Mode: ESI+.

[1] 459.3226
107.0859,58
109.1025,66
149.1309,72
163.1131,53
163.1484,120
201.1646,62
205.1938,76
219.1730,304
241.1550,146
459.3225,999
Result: Low-mass fragments fit 163.1484 C12H19+, 107.0859 C8H11+. tR 8.9 min.

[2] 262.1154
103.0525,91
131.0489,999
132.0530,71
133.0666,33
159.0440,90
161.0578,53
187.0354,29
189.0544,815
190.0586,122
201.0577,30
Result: Tentatively Isomeranzin, COc1ccc2ccc(=O)oc2c1CC(=O)C(C)C or a related isomer (C15H16O4, [M+H]+). Likely class: Coumarins and derivatives. The selected precursor is its M+1 isotope peak. Estimated probability 0.52. tR 9.3 min.

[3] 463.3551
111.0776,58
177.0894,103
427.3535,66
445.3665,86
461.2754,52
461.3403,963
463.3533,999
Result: Ranked ion formulas (unconfirmed): C25H52O5P+ (score 0.09, explains 42%). tR 9.2 min.

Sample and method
Source given for the study: food metagenome
Instrument: maXis
Method: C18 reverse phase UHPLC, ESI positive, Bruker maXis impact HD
Food category: food_source_plant
Extract: ethanol-water (19:1)
Setting: solid material, frozen
Material: Orange_peel
Dataset: GFOP - Food - Beverage - Data set 1
